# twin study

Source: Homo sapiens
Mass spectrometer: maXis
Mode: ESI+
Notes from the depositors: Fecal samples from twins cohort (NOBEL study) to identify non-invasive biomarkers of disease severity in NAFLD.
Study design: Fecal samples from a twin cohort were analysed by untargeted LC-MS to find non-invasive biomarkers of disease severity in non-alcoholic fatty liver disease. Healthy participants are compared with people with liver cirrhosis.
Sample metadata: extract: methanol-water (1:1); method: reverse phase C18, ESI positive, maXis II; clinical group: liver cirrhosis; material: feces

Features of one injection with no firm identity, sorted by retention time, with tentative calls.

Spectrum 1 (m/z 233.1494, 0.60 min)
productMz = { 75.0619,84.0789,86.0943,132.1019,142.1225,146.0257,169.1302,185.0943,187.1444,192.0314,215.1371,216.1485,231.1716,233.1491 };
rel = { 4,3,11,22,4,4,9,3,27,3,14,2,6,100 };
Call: C10H21N2O4+; most likely C10H20N2O4 as [M+H]+. No structure assigned. Likely class: Carboxylic acids and derivatives. (p = 0.85).
Assigned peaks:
  233.1491 C10H21N2O4+ precursor
  215.1371 C10H19N2O3+ loss of H2O
  187.1444 C9H19N2O2+ loss of CH2O2
  142.1225 C8H16NO+ loss of C2H5NO3
  132.1019 C6H14NO2+
Candidates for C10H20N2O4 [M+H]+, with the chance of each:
  2-[(3-amino-2-hydroxybutanoyl)amino]-4-methylpentanoic acid, CC(C)CC(NC(=O)C(O)C(C)N)C(=O)O 12%
  Threonylleucine, CC(C)CC(NC(=O)C(N)C(C)O)C(=O)O 12%
  Thr-Ile, CCC(C)C(NC(=O)C(N)C(C)O)C(=O)O 3%
  something else 73%

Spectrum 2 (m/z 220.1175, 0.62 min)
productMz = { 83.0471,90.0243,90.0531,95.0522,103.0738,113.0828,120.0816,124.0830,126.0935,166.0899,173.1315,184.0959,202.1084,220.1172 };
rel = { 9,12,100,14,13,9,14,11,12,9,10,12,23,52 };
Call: Composition C9H18NO5+; not identified further. This scan alone may not settle the call.

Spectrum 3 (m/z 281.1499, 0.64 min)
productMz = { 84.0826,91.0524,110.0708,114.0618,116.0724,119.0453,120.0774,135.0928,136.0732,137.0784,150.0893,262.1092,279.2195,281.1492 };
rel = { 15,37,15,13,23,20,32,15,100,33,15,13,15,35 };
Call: Tentatively Tyrosyl-Valine, CC(C)C(NC(=O)C(N)Cc1ccc(O)cc1)C(=O)O or a related isomer (C14H20N2O4, [M+H]+).

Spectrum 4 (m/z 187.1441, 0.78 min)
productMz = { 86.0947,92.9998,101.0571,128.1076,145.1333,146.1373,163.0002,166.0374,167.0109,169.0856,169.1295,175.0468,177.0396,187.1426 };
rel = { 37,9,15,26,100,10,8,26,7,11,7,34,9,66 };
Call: Tentatively N-(5-acetamidopentyl)acetamide, CC(=O)NCCCCCNC(C)=O or a related isomer (C9H18N2O2, [M+H]+). Likely class: Carboxylic acids and derivatives. (p = 0.58).
Assigned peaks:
  187.1426 C9H19N2O2+ precursor
  145.1333 C7H17N2O+ loss of C2H2O
  128.1076 C7H14NO+ loss of C2H5NO
Candidates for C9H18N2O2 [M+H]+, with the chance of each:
  N-(5-acetamidopentyl)acetamide, CC(=O)NCCCCCNC(C)=O 45%
  something else 55%

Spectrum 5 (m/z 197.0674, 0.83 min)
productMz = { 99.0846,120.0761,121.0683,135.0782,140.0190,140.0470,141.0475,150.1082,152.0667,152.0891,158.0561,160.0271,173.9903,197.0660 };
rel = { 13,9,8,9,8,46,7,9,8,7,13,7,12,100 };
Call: C7H9N4O3+; most likely C7H8N4O3 as [M+H]+. No structure assigned.

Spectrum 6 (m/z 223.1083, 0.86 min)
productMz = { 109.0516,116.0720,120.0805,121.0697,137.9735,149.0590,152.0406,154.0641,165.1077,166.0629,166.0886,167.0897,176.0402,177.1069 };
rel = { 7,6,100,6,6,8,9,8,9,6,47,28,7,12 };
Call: Tentatively Glycyl-phenylalanine, NCC(=O)NC(Cc1ccccc1)C(=O)O or a related isomer (C11H14N2O3, [M+H]+). Likely class: Carboxylic acids and derivatives. This scan alone may not settle the call. (p = 0.54).
Assigned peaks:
  149.0590 C9H9O2+ loss of C2H6N2O
  120.0805 C8H10N+
Candidates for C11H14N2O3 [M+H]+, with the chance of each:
  Glycyl-phenylalanine, NCC(=O)NC(Cc1ccccc1)C(=O)O 54%
  something else 46%

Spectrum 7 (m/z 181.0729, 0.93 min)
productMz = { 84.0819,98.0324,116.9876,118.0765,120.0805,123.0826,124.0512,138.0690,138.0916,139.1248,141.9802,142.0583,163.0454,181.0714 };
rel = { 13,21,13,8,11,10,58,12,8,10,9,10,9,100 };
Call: Composition C7H9N4O2+; not identified further. This scan alone may not settle the call.

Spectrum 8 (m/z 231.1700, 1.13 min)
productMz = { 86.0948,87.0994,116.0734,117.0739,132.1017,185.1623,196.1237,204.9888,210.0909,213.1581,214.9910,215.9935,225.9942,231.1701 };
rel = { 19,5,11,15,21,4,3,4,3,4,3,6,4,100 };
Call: C11H23N2O3+; most likely C11H22N2O3 as [M+H]+. No structure assigned.

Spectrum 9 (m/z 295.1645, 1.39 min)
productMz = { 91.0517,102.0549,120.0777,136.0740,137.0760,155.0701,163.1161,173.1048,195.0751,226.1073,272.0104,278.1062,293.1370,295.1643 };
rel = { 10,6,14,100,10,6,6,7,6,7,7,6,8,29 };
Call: Composition C15H23N2O4+; not identified further. This scan alone may not settle the call.

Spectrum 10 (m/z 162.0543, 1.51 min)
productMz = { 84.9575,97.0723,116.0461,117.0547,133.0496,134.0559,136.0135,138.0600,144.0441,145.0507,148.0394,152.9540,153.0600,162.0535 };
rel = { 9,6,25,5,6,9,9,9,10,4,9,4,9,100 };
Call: Composition C9H8NO2+; not identified further. May be an in-source fragment.

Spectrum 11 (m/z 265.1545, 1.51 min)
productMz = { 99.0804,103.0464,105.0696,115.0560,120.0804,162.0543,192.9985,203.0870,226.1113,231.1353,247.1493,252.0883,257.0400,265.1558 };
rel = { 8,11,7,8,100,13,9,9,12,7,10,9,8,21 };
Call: C14H21N2O3+; most likely C14H20N2O3 as [M+H]+. No structure assigned. Likely class: Carboxylic acids and derivatives. (p = 0.83).
Assigned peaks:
  265.1558 C14H21N2O3+ precursor
  162.0543 C9H8NO2+
  120.0804 C8H10N+
  105.0696 C8H9+
  99.0804 C6H11O+

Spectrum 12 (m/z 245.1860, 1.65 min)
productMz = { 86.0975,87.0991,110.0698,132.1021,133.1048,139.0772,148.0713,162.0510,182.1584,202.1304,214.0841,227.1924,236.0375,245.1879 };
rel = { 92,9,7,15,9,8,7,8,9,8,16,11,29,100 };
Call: Fragments with one fitting formula: 132.1021 C6H14NO2+.

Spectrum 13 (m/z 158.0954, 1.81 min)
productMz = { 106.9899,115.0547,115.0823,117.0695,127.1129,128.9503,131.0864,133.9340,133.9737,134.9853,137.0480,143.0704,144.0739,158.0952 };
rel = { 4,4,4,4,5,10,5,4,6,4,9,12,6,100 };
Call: Ion formula probably C11H12N+. This scan alone may not settle the call.

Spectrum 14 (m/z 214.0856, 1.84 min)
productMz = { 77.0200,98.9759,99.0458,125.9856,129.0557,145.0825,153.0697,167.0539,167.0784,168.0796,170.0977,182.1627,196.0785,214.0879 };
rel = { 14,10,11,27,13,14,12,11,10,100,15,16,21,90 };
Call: Candidate ion formulas, none certain: C13H12NO2+ 0.65. Under C13H12NO2+: fragment formulas: 168.0796 C12H10N+, 153.0697 C12H9+. Losses from the precursor: CH2O2 to 168.0796.

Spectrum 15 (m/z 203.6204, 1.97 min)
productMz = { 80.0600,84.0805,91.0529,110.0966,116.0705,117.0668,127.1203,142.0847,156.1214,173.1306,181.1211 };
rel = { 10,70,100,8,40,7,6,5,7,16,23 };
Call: Not annotated.

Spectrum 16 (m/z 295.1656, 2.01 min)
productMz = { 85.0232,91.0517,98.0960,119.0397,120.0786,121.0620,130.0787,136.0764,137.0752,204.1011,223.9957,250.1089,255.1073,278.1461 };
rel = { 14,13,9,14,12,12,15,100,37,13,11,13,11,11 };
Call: Tentatively H-Tyr-Leu-OH, CC(C)CC(NC(=O)C(N)Cc1ccc(O)cc1)C(=O)O or a related isomer (C15H22N2O4, [M+H]+).

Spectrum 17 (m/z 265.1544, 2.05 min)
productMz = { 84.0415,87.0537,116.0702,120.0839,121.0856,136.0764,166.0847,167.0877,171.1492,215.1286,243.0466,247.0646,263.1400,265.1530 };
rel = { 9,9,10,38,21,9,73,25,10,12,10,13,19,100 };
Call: C14H21N2O3+; most likely C14H20N2O3 as [M+H]+. No structure assigned.

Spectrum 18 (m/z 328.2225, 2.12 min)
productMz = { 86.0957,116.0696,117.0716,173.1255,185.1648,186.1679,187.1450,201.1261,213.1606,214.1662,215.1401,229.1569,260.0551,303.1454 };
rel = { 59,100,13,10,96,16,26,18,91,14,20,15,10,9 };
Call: Tentatively Ile-Val-Pro, CCC(C)C(N)C(=O)NC(C(=O)N1CCCC1C(=O)O)C(C)C or a related isomer (C16H29N3O4, [M+H]+). Likely class: Carboxylic acids and derivatives. (p = 0.52).
Assigned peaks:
  229.1569 C14H19N3+•
  215.1401 C13H17N3+•
  213.1606 C11H21N2O2+
  201.1261 C14H17O+
  185.1648 C10H21N2O+
  116.0696 C5H10NO2+
  86.0957 C5H12N+
Candidates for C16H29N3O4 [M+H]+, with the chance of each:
  Val-Leu-Pro, CC(C)CC(NC(=O)C(N)C(C)C)C(=O)N1CCCC1C(=O)O 29%
  Val-Ile-Pro, CCC(C)C(NC(=O)C(N)C(C)C)C(=O)N1CCCC1C(=O)O 14%
  Ile-Val-Pro, CCC(C)C(N)C(=O)NC(C(=O)N1CCCC1C(=O)O)C(C)C 6%
  Leu-Val-Pro, CC(C)CC(N)C(=O)NC(C(=O)N1CCCC1C(=O)O)C(C)C 5%
  something else 46%

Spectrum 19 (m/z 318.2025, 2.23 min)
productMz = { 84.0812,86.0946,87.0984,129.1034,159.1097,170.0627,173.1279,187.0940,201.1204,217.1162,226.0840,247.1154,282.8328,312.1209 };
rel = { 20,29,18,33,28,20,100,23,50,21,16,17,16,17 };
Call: Ion formula probably C14H28N3O5+. This scan alone may not settle the call.

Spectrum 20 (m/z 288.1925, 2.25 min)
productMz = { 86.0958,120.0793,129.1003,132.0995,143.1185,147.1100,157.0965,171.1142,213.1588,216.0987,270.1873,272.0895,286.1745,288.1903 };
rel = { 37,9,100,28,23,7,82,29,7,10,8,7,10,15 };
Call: Ion formula probably C13H26N3O4+. This scan alone may not settle the call.

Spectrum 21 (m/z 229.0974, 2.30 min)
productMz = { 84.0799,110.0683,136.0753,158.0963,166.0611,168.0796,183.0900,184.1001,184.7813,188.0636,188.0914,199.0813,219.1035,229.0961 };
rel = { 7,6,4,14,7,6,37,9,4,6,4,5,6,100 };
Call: C13H13N2O2+; most likely C13H12N2O2 as [M+H]+. No structure assigned. (p = 0.87).
Assigned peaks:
  229.0961 C13H13N2O2+ precursor
  184.1001 C12H12N2+•
  183.0900 C12H11N2+ loss of CH2O2
  168.0796 C12H10N+ loss of CH3NO2
  158.0963 C11H12N+ loss of C2HNO2
  136.0753 C8H10NO+ loss of C5H3NO
Candidates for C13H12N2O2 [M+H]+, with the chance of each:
  CC1=NC(C(=O)O)Cc2c1[nH]c1ccccc21 15%
  1,4,5,10-tetrahydrophenazine-1-carboxylic acid, O=C(O)C1C=CCC2=C1Nc1ccccc1N2 4%
  3-amino-5-(3-aminophenyl)benzoic acid, Nc1cccc(-c2cc(N)cc(C(=O)O)c2)c1 4%
  something else 77%

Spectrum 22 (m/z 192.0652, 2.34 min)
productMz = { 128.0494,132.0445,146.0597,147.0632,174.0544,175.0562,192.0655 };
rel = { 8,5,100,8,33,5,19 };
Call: Likely (2-oxo-2,3-dihydro-1H-indol-3-yl)acetic acid, O=C(O)CC1C(O)=Nc2ccccc21 (C10H9NO3, [M+H]+). Likely class: Indoles and derivatives. (p = 0.78).
Assigned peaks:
  192.0655 C10H10NO3+ precursor
  174.0544 C10H8NO2+ loss of H2O
  146.0597 C9H8NO+ loss of CH2O2
  132.0445 C8H6NO+ (piece *C1C(O)=Nc2ccccc21)
  128.0494 C9H6N+ loss of CH2O2 + H2O
Candidates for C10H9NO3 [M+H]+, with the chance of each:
  (2-oxo-2,3-dihydro-1H-indol-3-yl)acetic acid, O=C(O)CC1C(O)=Nc2ccccc21 78%
  4-hydroxy-1,2-dihydroquinoline-2-carboxylic acid, O=C(O)C1C=C(O)c2ccccc2N1 3%
  something else 19%

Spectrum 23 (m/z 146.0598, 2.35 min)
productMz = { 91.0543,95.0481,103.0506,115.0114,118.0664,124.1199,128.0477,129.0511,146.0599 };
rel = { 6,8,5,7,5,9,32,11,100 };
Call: Composition C9H8NO+; not identified further. This scan alone may not settle the call.

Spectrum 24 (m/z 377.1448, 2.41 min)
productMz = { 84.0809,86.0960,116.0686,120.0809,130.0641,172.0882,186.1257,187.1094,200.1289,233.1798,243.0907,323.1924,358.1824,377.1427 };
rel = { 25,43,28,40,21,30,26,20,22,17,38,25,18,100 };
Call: Tentatively Riboflavin, Cc1cc2nc3c(=O)[nH]c(=O)nc-3n(CC(O)C(O)C(O)CO)c2cc1C (C17H20N4O6, [M+H]+). Likely class: Pteridines and derivatives. (p = 0.56).
Assigned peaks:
  377.1427 C17H21N4O6+ precursor
  187.1094 C11H13N3+•
  172.0882 C12H12O+•
  130.0641 C9H8N+
  120.0809 C8H10N+
  86.0960 C5H12N+
  84.0809 C5H10N+
Candidates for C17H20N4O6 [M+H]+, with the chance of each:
  Riboflavin, Cc1cc2nc3c(=O)[nH]c(=O)nc-3n(CC(O)C(O)C(O)CO)c2cc1C 56%
  Cc1ccc2c(nc3c(=O)[nH]c(=O)nc-3n2CC(O)C(O)C(O)CO)c1C 10%
  something else 34%

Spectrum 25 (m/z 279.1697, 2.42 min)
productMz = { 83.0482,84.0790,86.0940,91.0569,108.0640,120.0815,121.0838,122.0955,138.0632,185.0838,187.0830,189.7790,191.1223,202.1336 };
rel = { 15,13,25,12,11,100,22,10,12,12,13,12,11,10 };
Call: C15H23N2O3+; most likely C15H22N2O3 as [M+H]+. No structure assigned. Likely class: Carboxylic acids and derivatives. (p = 0.81).
Assigned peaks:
  202.1336 C14H18O+•
  185.0838 C12H11NO+•
  122.0955 C8H12N+
  120.0815 C8H10N+
  83.0482 C5H7O+

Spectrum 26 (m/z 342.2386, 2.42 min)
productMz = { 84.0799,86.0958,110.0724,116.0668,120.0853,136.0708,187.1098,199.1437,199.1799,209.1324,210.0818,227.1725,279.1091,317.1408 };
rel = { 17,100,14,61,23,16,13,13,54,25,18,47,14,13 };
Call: Ion formula probably C17H32N3O4+.

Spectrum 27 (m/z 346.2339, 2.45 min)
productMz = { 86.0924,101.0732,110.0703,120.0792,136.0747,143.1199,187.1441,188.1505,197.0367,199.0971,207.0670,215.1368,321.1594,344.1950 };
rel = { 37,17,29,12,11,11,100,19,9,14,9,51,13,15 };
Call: Ion formula probably C16H32N3O5+. This scan alone may not settle the call. (p = 0.78).
Assigned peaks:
  199.0971 C10H15O4+
  187.1441 C9H19N2O2+
  136.0747 C8H10NO+
  110.0703 C5H8N3+
Candidates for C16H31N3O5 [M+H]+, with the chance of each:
  Thr-Leu-Ile, CCC(C)C(NC(=O)C(CC(C)C)NC(=O)C(N)C(C)O)C(=O)O 11%
  Thr-Ile-Ile, CCC(C)C(NC(=O)C(NC(=O)C(N)C(C)O)C(C)CC)C(=O)O 10%
  Thr-Ile-Leu, CCC(C)C(NC(=O)C(N)C(C)O)C(=O)NC(CC(C)C)C(=O)O 9%
  Thr-Leu-Leu, CC(C)CC(NC(=O)C(CC(C)C)NC(=O)C(N)C(C)O)C(=O)O 6%
  something else 64%

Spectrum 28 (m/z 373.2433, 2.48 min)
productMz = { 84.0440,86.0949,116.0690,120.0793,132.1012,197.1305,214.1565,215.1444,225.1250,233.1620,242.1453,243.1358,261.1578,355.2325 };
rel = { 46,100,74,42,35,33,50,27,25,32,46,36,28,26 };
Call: Losses from the precursor: H2O to 355.2325. Fragments with one fitting formula: 84.0440 C4H6NO+. Often a marker: 84.0440 (glutamate or glutamine fragment); isomers are possible.

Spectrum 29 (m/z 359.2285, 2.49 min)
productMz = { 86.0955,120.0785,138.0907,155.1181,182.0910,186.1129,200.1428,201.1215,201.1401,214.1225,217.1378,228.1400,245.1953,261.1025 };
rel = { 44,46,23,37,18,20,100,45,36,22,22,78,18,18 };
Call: C16H31N4O5+; most likely C16H30N4O5 as [M+H]+. No structure assigned. This scan alone may not settle the call. (p = 0.90).
Assigned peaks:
  245.1953 C11H25N4O2+
  214.1225 C14H16NO+
  201.1215 C9H17N2O3+
  200.1428 C14H18N+
  186.1129 C9H16NO3+
  182.0910 C8H12N3O2+
  155.1181 C8H15N2O+
  138.0907 C8H12NO+
  86.0955 C5H12N+
